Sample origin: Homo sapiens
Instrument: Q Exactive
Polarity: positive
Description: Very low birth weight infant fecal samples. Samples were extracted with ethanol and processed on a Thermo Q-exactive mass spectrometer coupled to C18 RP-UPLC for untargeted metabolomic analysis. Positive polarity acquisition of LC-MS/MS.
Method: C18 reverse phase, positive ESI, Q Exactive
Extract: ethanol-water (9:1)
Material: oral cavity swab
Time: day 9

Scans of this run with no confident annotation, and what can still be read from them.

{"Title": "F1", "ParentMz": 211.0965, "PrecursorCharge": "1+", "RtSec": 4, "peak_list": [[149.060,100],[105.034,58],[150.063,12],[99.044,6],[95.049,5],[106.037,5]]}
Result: [M+H]+ of C11H14O4; a weak lead is 2-(2-Hydroxyethoxy)ethyl benzoate, O=C(OCCOCCO)c1ccccc1 or something close to it. (p = 0.52).
Ranked candidates for C11H14O4 [M+H]+: 2-(2-Hydroxyethoxy)ethyl benzoate, O=C(OCCOCCO)c1ccccc1 (0.44) | something else (0.56)
Peaks: m/z 95.049 C6H7O+ | m/z 99.044 C5H7O2+ | m/z 105.034 C7H5O+ | m/z 149.060 C9H9O2+ loss of C2H6O2

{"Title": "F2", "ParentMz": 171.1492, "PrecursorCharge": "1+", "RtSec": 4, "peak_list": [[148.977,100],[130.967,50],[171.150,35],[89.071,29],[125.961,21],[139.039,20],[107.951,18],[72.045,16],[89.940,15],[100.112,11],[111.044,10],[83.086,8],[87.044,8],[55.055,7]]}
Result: Tentative composition C9H19N2O+. Much of the strong signal is not assigned to this ion.

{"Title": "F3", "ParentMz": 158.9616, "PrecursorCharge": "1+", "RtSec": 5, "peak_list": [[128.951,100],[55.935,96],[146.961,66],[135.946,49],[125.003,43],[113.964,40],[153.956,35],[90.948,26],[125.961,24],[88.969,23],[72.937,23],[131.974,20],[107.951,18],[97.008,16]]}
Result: Reads as inorganic or metal-containing ion. (p = 0.80)

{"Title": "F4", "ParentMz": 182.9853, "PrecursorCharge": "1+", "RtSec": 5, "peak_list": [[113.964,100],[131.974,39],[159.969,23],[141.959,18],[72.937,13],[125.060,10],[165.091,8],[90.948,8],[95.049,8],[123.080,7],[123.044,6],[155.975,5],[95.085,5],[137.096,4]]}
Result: Reads as inorganic or metal-containing ion. (p = 0.80)

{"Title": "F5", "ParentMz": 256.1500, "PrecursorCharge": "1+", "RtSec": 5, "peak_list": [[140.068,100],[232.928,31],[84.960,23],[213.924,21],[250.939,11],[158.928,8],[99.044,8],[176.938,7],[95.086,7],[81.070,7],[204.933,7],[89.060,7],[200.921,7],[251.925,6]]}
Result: Fragments with one fitting formula: 95.086 C7H11+, 89.060 C4H9O2+, 81.070 C6H9+. Formula: undetermined. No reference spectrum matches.

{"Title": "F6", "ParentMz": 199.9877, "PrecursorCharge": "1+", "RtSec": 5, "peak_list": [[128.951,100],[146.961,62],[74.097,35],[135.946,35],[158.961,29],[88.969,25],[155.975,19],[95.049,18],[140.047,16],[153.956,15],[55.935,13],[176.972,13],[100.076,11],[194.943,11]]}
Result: Likely iron adduct ion: FeC5H8N2O3+. (p = 0.95)

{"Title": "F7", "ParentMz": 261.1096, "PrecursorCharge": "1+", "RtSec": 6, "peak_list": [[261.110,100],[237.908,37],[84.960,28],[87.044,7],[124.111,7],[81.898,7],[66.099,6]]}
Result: Ion formula C13H18NaO4+; adduct and structure open. Another ion of the same compound would help confirm this.

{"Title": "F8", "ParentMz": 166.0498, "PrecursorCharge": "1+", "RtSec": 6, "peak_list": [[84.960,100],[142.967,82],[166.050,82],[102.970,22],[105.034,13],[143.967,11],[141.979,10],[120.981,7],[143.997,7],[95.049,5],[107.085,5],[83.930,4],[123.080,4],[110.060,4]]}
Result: Tentative composition C8H8NO3+. A better scan would help confirm this. Much of the strong signal is not assigned to this ion.

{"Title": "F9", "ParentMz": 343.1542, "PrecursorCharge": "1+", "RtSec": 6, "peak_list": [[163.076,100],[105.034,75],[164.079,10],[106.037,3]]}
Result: Tentatively Di(propylene glycol) dibenzoate, CC(COCC(C)OC(=O)c1ccccc1)OC(=O)c1ccccc1 (C20H22O5, [M+H]+). (p = 0.61).
Ranked candidates for C20H22O5 [M+H]+: Di(propylene glycol) dibenzoate, CC(COCC(C)OC(=O)c1ccccc1)OC(=O)c1ccccc1 (0.61) | 2-(2-benzoyloxypropoxy)propyl benzoate, CC(COC(=O)c1ccccc1)OCC(C)OC(=O)c1ccccc1 (0.11) | 3-(3-benzoyloxypropoxy)propyl benzoate, O=C(OCCCOCCCOC(=O)c1ccccc1)c1ccccc1 (0.10) | 2-(1-benzoyloxypropan-2-yloxy)propyl benzoate, CC(COC(=O)c1ccccc1)OC(C)COC(=O)c1ccccc1 (0.09) | something else (0.09)
Peaks: m/z 105.034 C7H5O+ | m/z 163.076 C10H11O2+

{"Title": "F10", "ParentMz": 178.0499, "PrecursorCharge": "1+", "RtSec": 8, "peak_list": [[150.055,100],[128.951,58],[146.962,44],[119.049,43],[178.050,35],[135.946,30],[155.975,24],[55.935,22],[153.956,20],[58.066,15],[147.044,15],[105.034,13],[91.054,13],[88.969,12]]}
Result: Tentative composition C9H8NO3+.

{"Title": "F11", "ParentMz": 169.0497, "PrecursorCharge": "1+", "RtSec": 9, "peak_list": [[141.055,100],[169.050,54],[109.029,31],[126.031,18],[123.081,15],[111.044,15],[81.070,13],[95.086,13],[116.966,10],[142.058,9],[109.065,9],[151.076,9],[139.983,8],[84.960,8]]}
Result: C8H9O4+; most likely C8H8O4 as [M+H]+. No structure assigned. (p = 0.79).
Ranked candidates for C8H8O4 [M+H]+: 2,6-Dimethoxyquinone, COC1=CC(=O)C=C(OC)C1=O (0.30) | 2,5-Dimethoxy-1,4-benzoquinone, COC1=CC(=O)C(OC)=CC1=O (0.17) | 4,5-dimethoxycyclohexa-3,5-diene-1,2-dione, COC1=CC(=O)C(=O)C=C1OC (0.09) | 3,5-dimethoxycyclohexa-3,5-diene-1,2-dione, COC1=CC(=O)C(=O)C(OC)=C1 (0.05) | something else (0.39)
Peaks: m/z 81.070 C6H9+ loss of C2O4 | m/z 109.029 C6H5O2+ loss of C2H4O2 | m/z 111.044 C6H7O2+ loss of C2H2O2 | m/z 126.031 C6H6O3+• | m/z 141.055 C7H9O3+ loss of CO | m/z 169.050 C8H9O4+ (precursor)

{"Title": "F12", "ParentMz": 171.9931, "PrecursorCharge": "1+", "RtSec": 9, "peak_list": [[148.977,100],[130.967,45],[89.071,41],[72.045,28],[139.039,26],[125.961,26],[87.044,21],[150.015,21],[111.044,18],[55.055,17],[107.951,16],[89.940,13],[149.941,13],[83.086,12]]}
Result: Likely iron adduct ion: FeC4H8N2O2+. A better scan would help confirm this. (p = 0.92)

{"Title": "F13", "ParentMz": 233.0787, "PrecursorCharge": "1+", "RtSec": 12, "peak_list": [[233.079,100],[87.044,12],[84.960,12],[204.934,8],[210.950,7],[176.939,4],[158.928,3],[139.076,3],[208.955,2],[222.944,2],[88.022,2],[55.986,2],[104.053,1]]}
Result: Reads as inorganic or metal-containing ion. A better scan would help confirm this. (p = 0.78)

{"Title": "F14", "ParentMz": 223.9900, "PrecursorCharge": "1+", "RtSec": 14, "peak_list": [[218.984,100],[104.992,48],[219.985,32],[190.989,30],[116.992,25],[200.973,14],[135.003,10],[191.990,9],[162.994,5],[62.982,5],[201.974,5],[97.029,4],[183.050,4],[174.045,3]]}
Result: Reads as metal adduct ion. (p = 0.58)

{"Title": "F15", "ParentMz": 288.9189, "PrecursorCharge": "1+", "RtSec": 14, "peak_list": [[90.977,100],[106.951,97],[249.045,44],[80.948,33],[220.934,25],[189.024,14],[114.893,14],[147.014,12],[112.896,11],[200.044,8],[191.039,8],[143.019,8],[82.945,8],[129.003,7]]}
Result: Reads as inorganic or metal-containing ion. A better scan would help confirm this. (p = 0.69)

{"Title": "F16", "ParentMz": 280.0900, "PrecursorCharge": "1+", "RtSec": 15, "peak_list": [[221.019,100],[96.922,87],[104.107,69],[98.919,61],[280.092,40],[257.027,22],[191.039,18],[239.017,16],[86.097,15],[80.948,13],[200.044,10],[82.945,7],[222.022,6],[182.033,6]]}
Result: Ion formula C8H20NNaO6P+; adduct and structure open. A better scan would help confirm this.

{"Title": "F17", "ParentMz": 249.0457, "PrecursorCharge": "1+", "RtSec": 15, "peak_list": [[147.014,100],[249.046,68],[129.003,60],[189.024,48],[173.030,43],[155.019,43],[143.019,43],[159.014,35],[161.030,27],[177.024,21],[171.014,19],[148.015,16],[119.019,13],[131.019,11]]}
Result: Losses from the precursor: C2H4O2 to 189.024. Tentative formulas, best first: C6H9N4O7+, score 0.16. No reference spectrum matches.

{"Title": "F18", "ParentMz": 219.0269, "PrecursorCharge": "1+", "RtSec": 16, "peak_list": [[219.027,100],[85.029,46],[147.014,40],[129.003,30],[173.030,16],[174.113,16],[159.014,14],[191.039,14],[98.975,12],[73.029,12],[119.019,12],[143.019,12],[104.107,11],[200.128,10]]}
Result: Fragments with one fitting formula: 85.029 C4H5O2+, 73.029 C3H5O2+. Formula: undetermined. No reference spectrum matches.

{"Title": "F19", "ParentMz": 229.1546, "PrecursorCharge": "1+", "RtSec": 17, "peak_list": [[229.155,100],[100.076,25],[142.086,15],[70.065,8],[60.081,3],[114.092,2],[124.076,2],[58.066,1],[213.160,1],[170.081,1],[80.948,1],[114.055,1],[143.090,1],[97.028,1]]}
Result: Tentatively Tmap, CC(C(=O)N1CCCC1C(=O)[O-])[N+](C)(C)C (C11H21N2O3, [M]+). (p = 0.66).
Ranked candidates for C11H20N2O3 [M]+: Tmap, CC(C(=O)N1CCCC1C(=O)[O-])[N+](C)(C)C (0.66) | something else (0.34)
Peaks: m/z 58.066 C3H8N+ | m/z 60.081 C3H10N+ | m/z 70.065 C4H8N+ | m/z 97.028 C5H5O2+ | m/z 100.076 C5H10NO+ | m/z 114.055 C5H8NO2+ | m/z 114.092 C6H12NO+ | m/z 124.076 C7H10NO+ | m/z 142.086 C7H12NO2+ loss of C4H9NO | m/z 170.081 C8H12NO3+ loss of C3H9N | m/z 229.155 C11H21N2O3+ (precursor)

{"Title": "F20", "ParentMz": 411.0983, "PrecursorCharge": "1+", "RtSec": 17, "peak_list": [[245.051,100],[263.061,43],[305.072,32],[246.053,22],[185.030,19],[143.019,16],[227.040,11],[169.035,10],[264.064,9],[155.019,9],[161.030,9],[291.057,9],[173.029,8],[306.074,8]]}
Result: Tentative formulas, best first: C19H20N2NaO5S+, score 0.11. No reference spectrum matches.

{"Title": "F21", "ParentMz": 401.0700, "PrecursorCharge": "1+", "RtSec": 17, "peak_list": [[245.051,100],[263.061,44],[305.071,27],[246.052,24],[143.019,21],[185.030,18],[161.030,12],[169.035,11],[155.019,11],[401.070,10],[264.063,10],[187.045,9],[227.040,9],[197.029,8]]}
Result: Tentative formulas, best first: C10H18N4O11P+, score 0.13. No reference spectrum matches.

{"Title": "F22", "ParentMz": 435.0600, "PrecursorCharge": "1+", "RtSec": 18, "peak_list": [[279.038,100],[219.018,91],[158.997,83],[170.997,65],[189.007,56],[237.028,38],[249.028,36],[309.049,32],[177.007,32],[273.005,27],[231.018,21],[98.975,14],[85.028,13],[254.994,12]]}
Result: Reads as metal adduct ion. (p = 0.52)

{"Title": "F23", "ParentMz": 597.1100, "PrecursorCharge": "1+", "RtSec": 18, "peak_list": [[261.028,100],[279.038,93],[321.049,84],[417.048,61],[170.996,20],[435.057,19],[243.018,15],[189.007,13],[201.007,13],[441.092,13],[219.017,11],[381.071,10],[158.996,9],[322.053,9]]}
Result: Losses from the precursor: C6H10O5 to 435.057, C6H12O6 to 417.048. Formula: undetermined. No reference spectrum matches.

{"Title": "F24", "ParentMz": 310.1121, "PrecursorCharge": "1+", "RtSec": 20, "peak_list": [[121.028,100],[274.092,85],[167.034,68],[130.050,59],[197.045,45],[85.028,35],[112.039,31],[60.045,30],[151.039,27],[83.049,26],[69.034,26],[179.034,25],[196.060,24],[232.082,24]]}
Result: Tentatively N-acetylneuraminate, CC(=O)NC1C(O)CC(O)(C(=O)O)OC1C(O)C(O)CO (C11H19NO9, [M+H]+). Likely class: Organooxygen compounds. (p = 0.60).
Ranked candidates for C11H19NO9 [M+H]+: N-acetylneuraminate, CC(=O)NC1C(O)CC(O)(C(=O)O)OC1C(O)C(O)CO (0.60) | Aceneuramic acid, CC(=O)NC(C(O)CC(=O)C(=O)O)C(O)C(O)C(O)CO (0.08) | CC(=O)NC(C(O)C(O)CO)C1OC(O)(C(=O)O)CC1O (0.04) | CC(=O)NC1C(O)CC2(OC1C(O)C(O)CO)OC2(O)O (0.03) | something else (0.25)
Peaks: m/z 60.045 C2H6NO+ | m/z 69.034 C4H5O+ | m/z 83.049 C5H7O+ | m/z 85.028 C4H5O2+ | m/z 112.039 C5H6NO2+ | m/z 121.028 C7H5O2+ | m/z 130.050 C5H8NO3+ | m/z 151.039 C8H7O3+ | m/z 167.034 C8H7O4+ | m/z 179.034 C9H7O4+ | m/z 196.060 C9H10NO4+ | m/z 197.045 C9H9O5+ | m/z 232.082 C9H14NO6+ loss of C2H6O3 | m/z 274.092 C11H16NO7+ loss of 2 H2O

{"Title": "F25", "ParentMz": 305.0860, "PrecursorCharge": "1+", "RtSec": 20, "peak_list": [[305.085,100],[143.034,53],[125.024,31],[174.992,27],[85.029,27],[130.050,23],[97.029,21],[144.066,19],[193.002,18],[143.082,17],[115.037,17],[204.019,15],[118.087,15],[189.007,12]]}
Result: Losses from the precursor: C6H10O5 to 143.034, C6H12O6 to 125.024. Fragments with one fitting formula: 144.066 C6H10NO3+, 143.082 C6H11N2O2+, 130.050 C5H8NO3+, 118.087 C5H12NO2+, 85.029 C4H5O2+. Formula: undetermined. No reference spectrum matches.

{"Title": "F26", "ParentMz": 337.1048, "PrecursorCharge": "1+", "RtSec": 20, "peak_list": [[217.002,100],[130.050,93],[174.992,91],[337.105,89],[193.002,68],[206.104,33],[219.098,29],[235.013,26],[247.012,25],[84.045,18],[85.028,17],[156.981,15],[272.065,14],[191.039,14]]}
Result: Tentative composition C18H18NaO5+. A better scan would help confirm this. Much of the strong signal is not assigned to this ion.

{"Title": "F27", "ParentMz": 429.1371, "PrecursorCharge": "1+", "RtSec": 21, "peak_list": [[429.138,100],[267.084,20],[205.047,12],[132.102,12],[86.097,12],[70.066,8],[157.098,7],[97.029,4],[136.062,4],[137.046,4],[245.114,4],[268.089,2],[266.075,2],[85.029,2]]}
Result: Losses from the precursor: C6H10O5 to 267.084. Fragments with one fitting formula: 86.097 C5H12N+, 85.029 C4H5O2+, 70.066 C4H8N+. Commonly read as 86.097 (leucine or isoleucine immonium), 70.066 (proline immonium), though other structures fit. Formula: undetermined. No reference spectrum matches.

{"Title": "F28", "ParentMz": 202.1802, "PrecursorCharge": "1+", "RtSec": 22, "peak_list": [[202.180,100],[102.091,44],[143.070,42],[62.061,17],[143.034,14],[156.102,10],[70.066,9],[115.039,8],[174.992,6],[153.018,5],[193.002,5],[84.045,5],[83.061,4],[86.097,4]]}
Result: C11H24NO2+; most likely C11H23NO2 as [M+H]+. No structure assigned.

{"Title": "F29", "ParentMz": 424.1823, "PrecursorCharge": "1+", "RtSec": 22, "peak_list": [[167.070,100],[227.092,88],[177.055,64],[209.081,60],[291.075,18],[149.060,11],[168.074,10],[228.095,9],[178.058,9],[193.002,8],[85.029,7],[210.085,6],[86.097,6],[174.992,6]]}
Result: [M+NH4]+ of C17H26O11; a weak lead is COc1cc(C(O)C(CO)OC2OC(CO)C(O)C(O)C2O)cc(OC)c1O or something close to it. (p = 0.51).
Ranked candidates for C17H26O11 [M+NH4]+: COc1cc(C(O)C(O)CO)cc(OC)c1OC1OC(CO)C(O)C(O)C1O (0.15) | COc1cc(C(O)C(CO)OC2OC(CO)C(O)C(O)C2O)cc(OC)c1O (0.13) | COc1cc(C(OC2OC(CO)C(O)C(O)C2O)C(O)CO)cc(OC)c1O (0.12) | COc1cc(C(O)C(O)COC2OC(CO)C(O)C(O)C2O)cc(OC)c1O (0.03) | something else (0.57)
Peaks: m/z 85.029 C4H5O2+ | m/z 149.060 C9H9O2+ | m/z 167.070 C9H11O3+ | m/z 177.055 C10H9O3+ | m/z 209.081 C11H13O4+ | m/z 227.092 C11H15O5+ | m/z 291.075 C14H13NO6+•
